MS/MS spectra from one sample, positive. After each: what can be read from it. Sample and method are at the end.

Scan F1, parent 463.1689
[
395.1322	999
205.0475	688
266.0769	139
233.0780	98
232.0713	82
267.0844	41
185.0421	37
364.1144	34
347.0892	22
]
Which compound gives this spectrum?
Formula candidates: C20H28N2NaO9+, score 0.39. Eluted at 3.2 min.

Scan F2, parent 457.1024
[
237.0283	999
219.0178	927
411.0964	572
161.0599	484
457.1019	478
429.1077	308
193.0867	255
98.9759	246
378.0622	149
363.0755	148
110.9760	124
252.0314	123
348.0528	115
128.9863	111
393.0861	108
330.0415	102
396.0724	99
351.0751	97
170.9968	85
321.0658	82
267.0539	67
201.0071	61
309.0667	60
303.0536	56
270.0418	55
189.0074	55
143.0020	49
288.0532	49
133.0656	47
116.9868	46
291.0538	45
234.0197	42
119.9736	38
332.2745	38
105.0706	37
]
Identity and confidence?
Likely metal adduct ion. Eluted at 3.3 min.

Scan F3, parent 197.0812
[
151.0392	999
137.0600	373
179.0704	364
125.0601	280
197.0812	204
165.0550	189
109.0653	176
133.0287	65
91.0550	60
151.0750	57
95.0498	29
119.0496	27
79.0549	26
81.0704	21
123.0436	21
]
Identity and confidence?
[M+H]+ of C10H12O4; best candidate, uncertain: beta-Hydroxypropiovanillone, COc1cc(C(=O)CCO)ccc1O. Eluted at 3.3 min.
Chance of each structure for C10H12O4 [M+H]+: beta-Hydroxypropiovanillone, COc1cc(C(=O)CCO)ccc1O: 57%; 3-hydroxy-1-(3-hydroxy-4-methoxyphenyl)propan-1-one, COc1ccc(C(=O)CCO)cc1O: 3%; something else: 40%
Peak formulas, by exact mass: 197.0812: C10H13O4+ precursor; 179.0704: C10H11O3+; 165.0550: C9H9O3+; 151.0750: C9H11O2+; 151.0392: C8H7O3+; 137.0600: C8H9O2+; 133.0287: C8H5O2+; 125.0601: C7H9O2+; 109.0653: C7H9O+; 91.0550: C7H7+

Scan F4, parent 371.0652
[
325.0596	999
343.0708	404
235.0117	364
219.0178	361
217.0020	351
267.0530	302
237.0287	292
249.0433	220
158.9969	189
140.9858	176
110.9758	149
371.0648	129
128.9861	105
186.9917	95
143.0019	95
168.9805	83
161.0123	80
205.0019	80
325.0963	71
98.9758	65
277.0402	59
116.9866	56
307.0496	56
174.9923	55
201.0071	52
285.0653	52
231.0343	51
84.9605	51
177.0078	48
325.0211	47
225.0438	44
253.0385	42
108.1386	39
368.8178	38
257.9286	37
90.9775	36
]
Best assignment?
Likely metal adduct ion. Eluted at 2.4 min.

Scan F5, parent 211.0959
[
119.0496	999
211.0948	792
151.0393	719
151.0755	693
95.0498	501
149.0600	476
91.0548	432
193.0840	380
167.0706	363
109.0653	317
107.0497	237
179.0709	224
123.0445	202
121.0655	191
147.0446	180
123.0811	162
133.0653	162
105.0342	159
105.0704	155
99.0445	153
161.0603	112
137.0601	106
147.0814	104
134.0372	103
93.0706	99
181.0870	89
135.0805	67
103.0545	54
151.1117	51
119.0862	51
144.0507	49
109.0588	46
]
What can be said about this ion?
Mass differences fit CH4O to 179.0709, C2H4O2 to 151.0755. Low-mass fragments fit 135.0805 C9H11O+, 123.0811 C8H11O+, 123.0445 C7H7O2+, 121.0655 C8H9O+, 119.0862 C9H11+, 109.0653 C7H9O+, 107.0497 C7H7O+, 105.0704 C8H9+, 103.0545 C8H7+, 99.0445 C5H7O2+, 95.0498 C6H7O+, 93.0706 C7H9+, 91.0548 C7H7+. Often a marker: 91.0548 (benzyl or tropylium); isomers are possible. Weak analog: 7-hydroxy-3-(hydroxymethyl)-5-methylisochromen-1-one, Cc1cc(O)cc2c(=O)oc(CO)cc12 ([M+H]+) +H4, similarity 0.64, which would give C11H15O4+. Eluted at 3.2 min.

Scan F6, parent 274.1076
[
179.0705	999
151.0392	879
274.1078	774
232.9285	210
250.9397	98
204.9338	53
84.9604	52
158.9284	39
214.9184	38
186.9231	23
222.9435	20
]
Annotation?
Best ion formula, uncertain: C15H16NO4+. This ion alone may not settle the call. Eluted at 3.1 min.
Peak formulas, by exact mass: 274.1078: C15H16NO4+ precursor; 179.0705: C10H11O3+; 151.0392: C8H7O3+

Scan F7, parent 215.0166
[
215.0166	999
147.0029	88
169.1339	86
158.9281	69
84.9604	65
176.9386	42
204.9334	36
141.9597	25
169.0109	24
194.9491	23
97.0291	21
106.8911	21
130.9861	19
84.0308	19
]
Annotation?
Best ion formula, uncertain: C6H8NaO7+. This ion alone may not settle the call. Eluted at 0.6 min.

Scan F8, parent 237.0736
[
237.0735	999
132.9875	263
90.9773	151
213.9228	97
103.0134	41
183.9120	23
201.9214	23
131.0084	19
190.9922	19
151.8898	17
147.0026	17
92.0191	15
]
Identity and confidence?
Best ion formula, uncertain: C10H14NaO5+. This ion alone may not settle the call. Eluted at 0.6 min.

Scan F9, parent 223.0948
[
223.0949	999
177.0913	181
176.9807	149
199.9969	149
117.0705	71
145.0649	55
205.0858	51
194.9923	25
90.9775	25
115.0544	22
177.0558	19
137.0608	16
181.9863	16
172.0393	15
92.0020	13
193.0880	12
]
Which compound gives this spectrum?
Mass differences fit H2O to 205.0858. Low-mass fragments fit 145.0649 C10H9O+, 115.0544 C9H7+. Eluted at 3.0 min.

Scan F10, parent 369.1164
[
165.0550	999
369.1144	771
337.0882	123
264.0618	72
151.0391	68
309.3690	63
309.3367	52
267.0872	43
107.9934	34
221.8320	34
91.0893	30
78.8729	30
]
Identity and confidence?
Low-mass fragments fit 151.0391 C8H7O3+. Formula candidates: C15H22NaO9+, score 0.13. Eluted at 3.1 min.

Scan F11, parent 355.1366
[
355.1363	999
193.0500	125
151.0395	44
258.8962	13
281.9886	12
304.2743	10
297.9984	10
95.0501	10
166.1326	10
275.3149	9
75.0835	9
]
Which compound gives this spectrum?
Best ion formula, uncertain: C15H24NaO8+. Eluted at 3.2 min.
Peak formulas, by exact mass: 355.1363: C15H24NaO8+ precursor; 193.0500: C10H9O4+; 151.0395: C8H7O3+; 95.0501: C6H7O+

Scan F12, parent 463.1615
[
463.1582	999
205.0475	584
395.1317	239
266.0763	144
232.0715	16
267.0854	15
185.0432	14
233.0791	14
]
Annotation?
Unassigned. Eluted at 3.2 min.

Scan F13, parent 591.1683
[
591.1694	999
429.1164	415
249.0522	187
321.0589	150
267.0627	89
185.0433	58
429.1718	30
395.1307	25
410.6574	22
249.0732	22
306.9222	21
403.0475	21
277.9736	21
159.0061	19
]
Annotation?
[M+Na]+ of C26H32O14; a weak lead is O=C(OCc1ccccc1)c1c(OC2OC(CO)C(O)C(O)C2O)cccc1OC1OC(CO)C(O)C(O)C1O or something close to it. Eluted at 3.3 min.
Chance of each structure for C26H32O14 [M+Na]+: O=C(OCc1ccccc1)c1c(OC2OC(CO)C(O)C(O)C2O)cccc1OC1OC(CO)C(O)C(O)C1O: 23%; O=C(OCc1ccccc1)c1cccc(OC2OC(CO)C(O)C(O)C2O)c1OC1OC(CO)C(O)C(O)C1O: 11%; something else: 66%
Peak formulas, by exact mass: 591.1694: C26H32NaO14+ precursor; 429.1164: C20H22NaO9+; 321.0589: C13H14NaO8+; 267.0627: C14H12NaO4+; 249.0732: C11H14NaO5+; 249.0522: C14H10NaO3+; 185.0433: C6H10NaO5+; 159.0061: C7H4NaO3+

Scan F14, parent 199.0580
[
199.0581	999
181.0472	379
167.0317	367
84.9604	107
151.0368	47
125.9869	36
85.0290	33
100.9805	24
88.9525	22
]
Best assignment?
Likely formula C7H12O5 ([M+Na]+, ion C7H12NaO5+). Eluted at 0.5 min.
Peak formulas, by exact mass: 199.0581: C7H12NaO5+ precursor; 181.0472: C7H10NaO4+; 167.0317: C6H8NaO4+; 151.0368: C6H8NaO3+; 85.0290: C4H5O2+

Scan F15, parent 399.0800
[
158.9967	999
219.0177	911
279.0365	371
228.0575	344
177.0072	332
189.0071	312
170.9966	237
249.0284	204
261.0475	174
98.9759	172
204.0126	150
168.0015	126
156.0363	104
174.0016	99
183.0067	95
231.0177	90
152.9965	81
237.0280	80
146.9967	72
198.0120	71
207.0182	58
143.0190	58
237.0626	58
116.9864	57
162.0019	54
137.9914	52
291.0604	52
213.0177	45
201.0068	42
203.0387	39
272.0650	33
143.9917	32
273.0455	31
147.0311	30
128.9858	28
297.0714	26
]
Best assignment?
Likely metal adduct ion. Eluted at 0.4 min.

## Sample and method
Source: Mus musculus
Acquired on: Q Exactive
Study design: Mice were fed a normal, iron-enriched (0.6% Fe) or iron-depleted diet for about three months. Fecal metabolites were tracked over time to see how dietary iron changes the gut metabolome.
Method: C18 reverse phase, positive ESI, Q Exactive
Material: feces
Health: healthy
Extract: methanol-water (4:1)
Title: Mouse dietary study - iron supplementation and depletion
